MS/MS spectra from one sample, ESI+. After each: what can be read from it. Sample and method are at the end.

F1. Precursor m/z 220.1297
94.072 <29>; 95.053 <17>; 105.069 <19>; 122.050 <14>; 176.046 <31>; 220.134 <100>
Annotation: Best ion formula, uncertain: C11H19NNaO2+. This ion alone may not settle the call. tR 221 s.

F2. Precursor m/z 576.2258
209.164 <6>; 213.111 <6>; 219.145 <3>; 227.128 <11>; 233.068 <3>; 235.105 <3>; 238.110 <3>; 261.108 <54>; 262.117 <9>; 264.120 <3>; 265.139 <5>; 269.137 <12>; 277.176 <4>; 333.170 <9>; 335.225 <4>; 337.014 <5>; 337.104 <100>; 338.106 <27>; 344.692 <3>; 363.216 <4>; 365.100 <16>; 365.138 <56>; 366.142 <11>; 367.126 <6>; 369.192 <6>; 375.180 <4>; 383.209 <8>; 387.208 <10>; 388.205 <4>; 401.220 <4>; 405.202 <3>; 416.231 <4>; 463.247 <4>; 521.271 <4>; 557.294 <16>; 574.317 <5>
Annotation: Best ion formula, uncertain: C31H36NaO9+. What was isolated is the M+1 isotope of that ion. Estimated probability 0.52. tR 292 s.

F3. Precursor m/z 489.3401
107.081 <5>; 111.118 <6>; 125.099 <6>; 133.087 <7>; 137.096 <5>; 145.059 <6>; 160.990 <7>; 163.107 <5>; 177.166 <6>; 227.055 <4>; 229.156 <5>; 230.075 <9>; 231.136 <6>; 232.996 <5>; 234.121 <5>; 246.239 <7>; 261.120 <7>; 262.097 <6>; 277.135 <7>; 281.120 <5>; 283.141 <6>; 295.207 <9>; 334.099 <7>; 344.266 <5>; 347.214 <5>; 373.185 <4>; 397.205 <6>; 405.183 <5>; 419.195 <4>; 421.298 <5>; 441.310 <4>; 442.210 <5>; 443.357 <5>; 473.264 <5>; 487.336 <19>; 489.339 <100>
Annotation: By mass alone: 145.059 C5H9N2O3+, 111.118 C8H15+. tR 346 s.

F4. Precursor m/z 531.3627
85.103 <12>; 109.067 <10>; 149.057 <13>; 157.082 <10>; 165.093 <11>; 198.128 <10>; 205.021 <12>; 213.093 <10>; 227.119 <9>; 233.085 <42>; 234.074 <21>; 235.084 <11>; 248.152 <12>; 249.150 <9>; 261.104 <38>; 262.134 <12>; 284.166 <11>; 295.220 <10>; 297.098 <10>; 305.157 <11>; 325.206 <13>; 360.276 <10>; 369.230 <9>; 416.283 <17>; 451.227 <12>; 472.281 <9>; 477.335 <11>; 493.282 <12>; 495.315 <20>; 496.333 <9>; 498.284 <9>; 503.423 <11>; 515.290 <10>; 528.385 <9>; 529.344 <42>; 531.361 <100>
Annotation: Mass differences fit 3 H2O to 477.335. By mass alone: 109.067 C7H9O+. tR 354 s.

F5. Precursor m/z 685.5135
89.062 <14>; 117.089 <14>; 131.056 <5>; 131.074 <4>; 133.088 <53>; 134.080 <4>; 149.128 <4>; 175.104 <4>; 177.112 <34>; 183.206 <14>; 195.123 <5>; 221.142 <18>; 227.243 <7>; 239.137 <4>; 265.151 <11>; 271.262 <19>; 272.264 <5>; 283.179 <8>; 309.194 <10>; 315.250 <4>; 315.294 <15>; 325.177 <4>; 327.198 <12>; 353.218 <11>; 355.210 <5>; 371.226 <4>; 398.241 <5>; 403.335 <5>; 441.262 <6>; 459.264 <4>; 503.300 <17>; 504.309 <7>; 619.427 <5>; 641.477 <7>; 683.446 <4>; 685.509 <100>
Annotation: C35H73O12+; most likely C35H72O12 as [M+H]+. No structure assigned. This scan alone may not settle the call. Estimated probability 0.82. tR 401 s.
Possible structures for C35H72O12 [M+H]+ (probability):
  CCCCCCCCCCCCCOCCOCCOCCOCCOCCOCCOCCOCCOCCOCCOCCO, p=0.30
  CC(C)CCCCCCCCCCOCCOCCOCCOCCOCCOCCOCCOCCOCCOCCOCCO, p=0.03
  none of these, p=0.67
Fragment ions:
  685.509: precursor
  641.477: C33H69O11+ loss of C2H4O
  353.218: C16H33O8+
  325.177: C21H25O3+
  315.250: C18H35O4+
  309.194: C14H29O7+
  271.262: C17H35O2+
  195.123: C8H19O5+
  177.112: C8H17O4+
  133.088: C6H13O3+

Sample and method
Organism: Homo sapiens
Acquired on: maXis
Preparation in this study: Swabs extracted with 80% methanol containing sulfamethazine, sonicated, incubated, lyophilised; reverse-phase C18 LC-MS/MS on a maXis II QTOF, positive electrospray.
Extract: 80% methanol
Treatment: decomposition of donor body outdoors
Clinical group: deceased
Material: skin swab
Method: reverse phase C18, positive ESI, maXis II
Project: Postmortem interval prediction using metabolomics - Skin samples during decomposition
